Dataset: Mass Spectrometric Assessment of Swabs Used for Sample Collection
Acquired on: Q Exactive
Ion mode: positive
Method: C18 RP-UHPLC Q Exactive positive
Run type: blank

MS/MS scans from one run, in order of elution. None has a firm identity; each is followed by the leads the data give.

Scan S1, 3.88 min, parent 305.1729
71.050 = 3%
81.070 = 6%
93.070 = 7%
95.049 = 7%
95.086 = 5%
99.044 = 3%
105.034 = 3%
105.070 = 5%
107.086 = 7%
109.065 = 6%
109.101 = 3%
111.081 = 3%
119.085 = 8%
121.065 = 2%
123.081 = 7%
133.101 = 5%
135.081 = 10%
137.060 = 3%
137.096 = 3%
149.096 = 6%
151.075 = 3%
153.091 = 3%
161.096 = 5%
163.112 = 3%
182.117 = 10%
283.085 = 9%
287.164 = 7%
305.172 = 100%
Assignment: Low-mass fragments fit 163.112 C11H15O+, 153.091 C9H13O2+, 149.096 C10H13O+, 137.096 C9H13O+, 135.081 C9H11O+, 133.101 C10H13+, 123.081 C8H11O+, 121.065 C8H9O+, 119.085 C9H11+, 111.081 C7H11O+, 109.101 C8H13+, 109.065 C7H9O+, 107.086 C8H11+, 105.070 C8H9+, 99.044 C5H7O2+, 95.086 C7H11+, 95.049 C6H7O+, 93.070 C7H9+, 81.070 C6H9+, 71.050 C4H7O+.

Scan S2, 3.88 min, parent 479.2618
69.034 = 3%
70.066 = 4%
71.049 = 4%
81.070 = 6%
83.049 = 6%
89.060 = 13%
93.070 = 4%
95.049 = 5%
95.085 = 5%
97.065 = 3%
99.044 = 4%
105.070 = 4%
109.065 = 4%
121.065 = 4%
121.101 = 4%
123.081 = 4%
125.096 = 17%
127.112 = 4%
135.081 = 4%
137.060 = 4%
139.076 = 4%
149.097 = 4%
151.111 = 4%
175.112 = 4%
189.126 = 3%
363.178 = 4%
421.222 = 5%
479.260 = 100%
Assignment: Low-mass fragments fit 149.097 C10H13O+, 127.112 C8H15O+, 125.096 C8H13O+, 123.081 C8H11O+, 121.101 C9H13+, 121.065 C8H9O+, 109.065 C7H9O+, 105.070 C8H9+, 99.044 C5H7O2+, 97.065 C6H9O+, 95.085 C7H11+, 95.049 C6H7O+, 93.070 C7H9+, 89.060 C4H9O2+, 83.049 C5H7O+, 81.070 C6H9+, 71.049 C4H7O+, 70.066 C4H8N+, 69.034 C4H5O+. Commonly read as 89.060 (polyethylene glycol unit), 70.066 (proline immonium), though other structures fit.

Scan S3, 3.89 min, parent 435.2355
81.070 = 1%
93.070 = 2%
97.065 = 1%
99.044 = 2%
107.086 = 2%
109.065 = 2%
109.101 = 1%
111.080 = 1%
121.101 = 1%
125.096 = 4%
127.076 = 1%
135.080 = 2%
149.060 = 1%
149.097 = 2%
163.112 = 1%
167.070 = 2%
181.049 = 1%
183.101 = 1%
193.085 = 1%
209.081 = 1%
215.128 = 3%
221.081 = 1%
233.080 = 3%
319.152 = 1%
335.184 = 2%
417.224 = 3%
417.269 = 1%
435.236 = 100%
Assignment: Best ion formula, uncertain: C22H36NaO7+. A better scan would help confirm this. (p = 0.75).
Assigned peaks: 435.236 C22H36NaO7+ (precursor); 417.224 C22H34NaO6+; 335.184 C17H28NaO5+; 319.152 C16H24NaO5+; 233.080 C13H13O4+; 221.081 C12H13O4+; 215.128 C11H19O4+; 209.081 C11H13O4+; 193.085 C11H13O3+; 183.101 C10H15O3+; 181.049 C9H9O4+; 167.070 C9H11O3+; 163.112 C11H15O+; 149.097 C10H13O+; 149.060 C9H9O2+; 135.080 C9H11O+; 127.076 C7H11O2+; 125.096 C8H13O+; 121.101 C9H13+; 111.080 C7H11O+; 109.101 C8H13+; 109.065 C7H9O+; 107.086 C8H11+; 99.044 C5H7O2+; 97.065 C6H9O+; 93.070 C7H9+; 81.070 C6H9+

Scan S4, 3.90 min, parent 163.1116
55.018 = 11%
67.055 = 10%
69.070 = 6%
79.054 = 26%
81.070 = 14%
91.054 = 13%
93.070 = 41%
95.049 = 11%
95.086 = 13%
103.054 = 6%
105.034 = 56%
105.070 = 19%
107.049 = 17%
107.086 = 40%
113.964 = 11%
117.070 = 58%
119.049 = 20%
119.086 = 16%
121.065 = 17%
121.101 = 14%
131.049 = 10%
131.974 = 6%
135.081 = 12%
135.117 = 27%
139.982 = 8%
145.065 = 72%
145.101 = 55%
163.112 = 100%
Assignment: Ion formula C11H15O+; adduct and structure open. (p = 1.00).
Assigned peaks: 163.112 C11H15O+ (precursor); 145.101 C11H13+; 135.117 C10H15+; 135.081 C9H11O+; 121.101 C9H13+; 121.065 C8H9O+; 119.086 C9H11+; 119.049 C8H7O+; 117.070 C9H9+; 107.086 C8H11+; 107.049 C7H7O+; 105.070 C8H9+; 105.034 C7H5O+; 103.054 C8H7+; 95.086 C7H11+; 95.049 C6H7O+; 93.070 C7H9+; 91.054 C7H7+; 81.070 C6H9+; 79.054 C6H7+; 69.070 C5H9+; 67.055 C5H7+; 55.018 C3H3O+

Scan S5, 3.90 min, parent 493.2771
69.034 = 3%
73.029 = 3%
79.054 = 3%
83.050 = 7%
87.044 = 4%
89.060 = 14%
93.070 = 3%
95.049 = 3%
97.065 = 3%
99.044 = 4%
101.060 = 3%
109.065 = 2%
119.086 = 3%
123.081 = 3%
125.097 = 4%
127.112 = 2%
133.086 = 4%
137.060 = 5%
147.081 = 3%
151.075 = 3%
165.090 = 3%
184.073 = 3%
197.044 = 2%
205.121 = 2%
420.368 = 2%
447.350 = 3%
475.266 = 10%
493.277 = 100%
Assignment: Precursor loses H2O to 475.266. Low-mass fragments fit 137.060 C8H9O2+, 133.086 C6H13O3+, 127.112 C8H15O+, 125.097 C8H13O+, 123.081 C8H11O+, 119.086 C9H11+, 109.065 C7H9O+, 101.060 C5H9O2+, 97.065 C6H9O+, 95.049 C6H7O+, 93.070 C7H9+, 89.060 C4H9O2+, 87.044 C4H7O2+, 83.050 C5H7O+, 79.054 C6H7+, 73.029 C3H5O2+, 69.034 C4H5O+. Commonly read as 133.086 (polyethylene glycol unit), 89.060 (polyethylene glycol unit), though other structures fit. Tentative formulas, best first: C25H42NaO8+ (92% of fragment height); C22H41N2O10+ (92% of fragment height).

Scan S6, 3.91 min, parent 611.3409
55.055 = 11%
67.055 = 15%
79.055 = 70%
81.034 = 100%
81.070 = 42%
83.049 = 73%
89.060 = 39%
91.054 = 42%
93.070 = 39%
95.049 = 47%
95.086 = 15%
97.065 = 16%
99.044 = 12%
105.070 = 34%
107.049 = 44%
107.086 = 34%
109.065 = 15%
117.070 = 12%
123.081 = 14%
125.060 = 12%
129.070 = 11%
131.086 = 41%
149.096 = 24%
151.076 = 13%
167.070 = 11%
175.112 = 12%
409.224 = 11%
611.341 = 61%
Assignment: Tentative formulas, best first: C32H51O11+ (100% of fragment height). If C32H51O11+: fragment formulas: 409.224 C22H33O7+, 175.112 C12H15O+, 167.070 C9H11O3+, 151.076 C9H11O2+, 149.096 C10H13O+, 131.086 C10H11+, 129.070 C10H9+, 125.060 C7H9O2+, 123.081 C8H11O+, 117.070 C9H9+, 109.065 C7H9O+, 107.086 C8H11+, 107.049 C7H7O+, 105.070 C8H9+, 99.044 C5H7O2+, 97.065 C6H9O+, 95.086 C7H11+, 95.049 C6H7O+, 93.070 C7H9+, 91.054 C7H7+, 89.060 C4H9O2+, 83.049 C5H7O+, 81.070 C6H9+, 81.034 C5H5O+, 79.055 C6H7+, 67.055 C5H7+, 55.055 C4H7+.

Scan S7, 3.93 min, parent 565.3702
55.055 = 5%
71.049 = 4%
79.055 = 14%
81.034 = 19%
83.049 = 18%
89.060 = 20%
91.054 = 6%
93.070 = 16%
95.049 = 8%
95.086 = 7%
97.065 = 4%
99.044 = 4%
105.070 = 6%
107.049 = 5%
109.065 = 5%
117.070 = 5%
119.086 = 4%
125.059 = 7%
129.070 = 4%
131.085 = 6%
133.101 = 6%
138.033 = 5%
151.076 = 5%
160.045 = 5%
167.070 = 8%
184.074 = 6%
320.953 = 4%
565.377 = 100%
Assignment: Low-mass fragments fit 151.076 C9H11O2+, 133.101 C10H13+, 131.085 C10H11+, 129.070 C10H9+, 125.059 C7H9O2+, 119.086 C9H11+, 117.070 C9H9+, 109.065 C7H9O+, 107.049 C7H7O+, 105.070 C8H9+, 99.044 C5H7O2+, 97.065 C6H9O+, 95.086 C7H11+, 95.049 C6H7O+, 93.070 C7H9+, 91.054 C7H7+, 89.060 C4H9O2+, 83.049 C5H7O+, 81.034 C5H5O+, 79.055 C6H7+, 71.049 C4H7O+, 55.055 C4H7+. Commonly read as 91.054 (benzyl or tropylium), 89.060 (polyethylene glycol unit), though other structures fit. Tentative formulas, best first: C30H54NaO8+ (92% of fragment height); C27H53N2O10+ (92% of fragment height).

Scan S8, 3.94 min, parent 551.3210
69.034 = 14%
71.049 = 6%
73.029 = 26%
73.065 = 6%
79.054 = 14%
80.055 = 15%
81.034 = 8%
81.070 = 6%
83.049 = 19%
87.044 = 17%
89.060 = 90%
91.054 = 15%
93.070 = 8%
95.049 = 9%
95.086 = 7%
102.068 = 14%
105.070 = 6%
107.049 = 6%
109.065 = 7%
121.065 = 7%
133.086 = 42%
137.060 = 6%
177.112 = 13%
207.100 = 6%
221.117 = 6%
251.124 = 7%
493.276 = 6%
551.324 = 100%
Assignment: Tentative formulas, best first: C30H47O9+ (88% of fragment height). If C30H47O9+: fragment formulas: 221.117 C13H17O3+, 177.112 C8H17O4+, 137.060 C8H9O2+, 133.086 C6H13O3+, 121.065 C8H9O+, 109.065 C7H9O+, 107.049 C7H7O+, 105.070 C8H9+, 95.086 C7H11+, 95.049 C6H7O+, 93.070 C7H9+, 91.054 C7H7+, 89.060 C4H9O2+, 87.044 C4H7O2+, 83.049 C5H7O+, 81.070 C6H9+, 81.034 C5H5O+, 79.054 C6H7+, 73.065 C4H9O+, 73.029 C3H5O2+, 71.049 C4H7O+, 69.034 C4H5O+.

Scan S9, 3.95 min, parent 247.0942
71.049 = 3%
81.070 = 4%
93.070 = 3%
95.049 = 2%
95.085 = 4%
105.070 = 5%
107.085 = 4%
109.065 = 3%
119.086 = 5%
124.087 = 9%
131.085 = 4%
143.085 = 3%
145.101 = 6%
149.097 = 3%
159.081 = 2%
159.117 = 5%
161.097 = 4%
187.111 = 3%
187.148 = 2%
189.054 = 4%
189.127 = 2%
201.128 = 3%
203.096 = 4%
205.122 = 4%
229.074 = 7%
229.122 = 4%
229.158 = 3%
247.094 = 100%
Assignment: Low-mass fragments fit 149.097 C10H13O+, 145.101 C11H13+, 131.085 C10H11+, 124.087 C6H10N3+, 119.086 C9H11+, 109.065 C7H9O+, 107.085 C8H11+, 105.070 C8H9+, 95.085 C7H11+, 95.049 C6H7O+, 93.070 C7H9+, 81.070 C6H9+, 71.049 C4H7O+.

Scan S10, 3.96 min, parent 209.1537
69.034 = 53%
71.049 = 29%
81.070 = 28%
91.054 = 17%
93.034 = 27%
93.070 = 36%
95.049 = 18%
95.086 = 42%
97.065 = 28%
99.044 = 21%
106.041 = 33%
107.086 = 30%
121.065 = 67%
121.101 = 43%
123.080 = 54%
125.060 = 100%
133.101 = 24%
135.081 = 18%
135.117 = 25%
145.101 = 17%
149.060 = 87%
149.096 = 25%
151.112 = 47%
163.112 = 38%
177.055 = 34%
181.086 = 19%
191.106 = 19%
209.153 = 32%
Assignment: Ion C13H21O2+, likely [M+H]+ of C13H20O2; structure open. (p = 0.90).
Assigned peaks: 209.153 C13H21O2+ (precursor); 163.112 C11H15O+; 151.112 C10H15O+; 149.096 C10H13O+; 145.101 C11H13+; 135.117 C10H15+; 135.081 C9H11O+; 133.101 C10H13+; 125.060 C7H9O2+; 123.080 C8H11O+; 121.101 C9H13+; 121.065 C8H9O+; 107.086 C8H11+; 106.041 C7H6O+•; 99.044 C5H7O2+; 97.065 C6H9O+; 95.086 C7H11+; 95.049 C6H7O+; 93.070 C7H9+; 93.034 C6H5O+; 91.054 C7H7+; 81.070 C6H9+; 71.049 C4H7O+; 69.034 C4H5O+

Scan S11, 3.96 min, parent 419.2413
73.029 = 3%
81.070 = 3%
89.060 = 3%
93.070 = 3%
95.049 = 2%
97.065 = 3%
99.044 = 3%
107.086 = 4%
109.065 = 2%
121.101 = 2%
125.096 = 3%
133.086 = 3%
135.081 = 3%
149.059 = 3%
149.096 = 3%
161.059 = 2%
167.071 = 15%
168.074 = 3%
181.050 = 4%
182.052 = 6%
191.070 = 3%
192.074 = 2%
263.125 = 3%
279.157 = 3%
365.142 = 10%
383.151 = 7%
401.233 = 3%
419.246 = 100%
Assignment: Low-mass fragments fit 167.071 C9H11O3+, 149.096 C10H13O+, 135.081 C9H11O+, 133.086 C6H13O3+, 125.096 C8H13O+, 121.101 C9H13+, 109.065 C7H9O+, 107.086 C8H11+, 99.044 C5H7O2+, 97.065 C6H9O+, 95.049 C6H7O+, 93.070 C7H9+, 89.060 C4H9O2+, 81.070 C6H9+, 73.029 C3H5O2+. Commonly read as 133.086 (polyethylene glycol unit), 89.060 (polyethylene glycol unit), though other structures fit.

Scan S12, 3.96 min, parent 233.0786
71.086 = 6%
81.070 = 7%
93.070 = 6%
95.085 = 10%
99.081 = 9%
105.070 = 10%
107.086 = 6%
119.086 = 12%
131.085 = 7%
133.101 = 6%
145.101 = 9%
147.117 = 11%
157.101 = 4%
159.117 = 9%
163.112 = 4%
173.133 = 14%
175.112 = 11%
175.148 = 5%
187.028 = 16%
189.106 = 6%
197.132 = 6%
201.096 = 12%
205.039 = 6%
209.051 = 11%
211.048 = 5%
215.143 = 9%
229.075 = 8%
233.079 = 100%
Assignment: Ion C11H14NaO4+, likely [M+Na]+ of C11H14O4; structure open.

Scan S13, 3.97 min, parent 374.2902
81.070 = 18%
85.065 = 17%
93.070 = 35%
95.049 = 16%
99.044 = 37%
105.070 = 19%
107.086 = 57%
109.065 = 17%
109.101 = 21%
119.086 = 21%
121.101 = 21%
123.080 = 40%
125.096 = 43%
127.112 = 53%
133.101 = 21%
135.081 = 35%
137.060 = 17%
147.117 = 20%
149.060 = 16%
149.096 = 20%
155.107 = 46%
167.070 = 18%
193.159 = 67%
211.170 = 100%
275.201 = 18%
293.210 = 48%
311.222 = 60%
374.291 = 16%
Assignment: Best ion formula, uncertain: C20H40NO5+. This spectrum alone may not be enough to confirm it. (p = 0.55).
Assigned peaks: 374.291 C20H40NO5+ (precursor); 311.222 C18H31O4+; 293.210 C18H29O3+; 275.201 C18H27O2+; 211.170 C13H23O2+; 193.159 C13H21O+; 167.070 C9H11O3+; 155.107 C9H15O2+; 149.096 C10H13O+; 149.060 C9H9O2+; 147.117 C11H15+; 137.060 C8H9O2+; 135.081 C9H11O+; 133.101 C10H13+; 127.112 C8H15O+; 125.096 C8H13O+; 123.080 C8H11O+; 121.101 C9H13+; 119.086 C9H11+; 109.101 C8H13+; 109.065 C7H9O+; 107.086 C8H11+; 105.070 C8H9+; 99.044 C5H7O2+; 95.049 C6H7O+; 93.070 C7H9+; 85.065 C5H9O+; 81.070 C6H9+

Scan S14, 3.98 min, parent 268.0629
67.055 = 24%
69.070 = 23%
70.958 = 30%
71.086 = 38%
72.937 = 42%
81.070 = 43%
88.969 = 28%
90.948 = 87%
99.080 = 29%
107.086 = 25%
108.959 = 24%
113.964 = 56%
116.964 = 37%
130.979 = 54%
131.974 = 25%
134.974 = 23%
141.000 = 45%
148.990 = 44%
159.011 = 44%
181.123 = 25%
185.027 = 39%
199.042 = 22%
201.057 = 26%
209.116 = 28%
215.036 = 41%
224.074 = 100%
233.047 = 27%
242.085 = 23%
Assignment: Reads as iron adduct ion (FeC11H18NO3+). (p = 0.88)

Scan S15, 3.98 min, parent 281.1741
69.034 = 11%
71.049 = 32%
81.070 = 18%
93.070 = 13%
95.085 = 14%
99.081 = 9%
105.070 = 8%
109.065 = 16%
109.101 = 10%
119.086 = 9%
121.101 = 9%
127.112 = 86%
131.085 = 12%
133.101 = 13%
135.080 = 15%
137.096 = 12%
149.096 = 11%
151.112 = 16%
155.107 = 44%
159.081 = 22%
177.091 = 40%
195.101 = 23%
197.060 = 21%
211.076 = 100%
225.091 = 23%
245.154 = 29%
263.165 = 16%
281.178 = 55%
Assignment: Precursor loses H2O to 263.165, 2 H2O to 245.154. Low-mass fragments fit 155.107 C9H15O2+, 151.112 C10H15O+, 149.096 C10H13O+, 137.096 C9H13O+, 135.080 C9H11O+, 133.101 C10H13+, 131.085 C10H11+, 127.112 C8H15O+, 121.101 C9H13+, 119.086 C9H11+, 109.101 C8H13+, 109.065 C7H9O+, 105.070 C8H9+, 99.081 C6H11O+, 95.085 C7H11+, 93.070 C7H9+, 81.070 C6H9+, 71.049 C4H7O+, 69.034 C4H5O+.
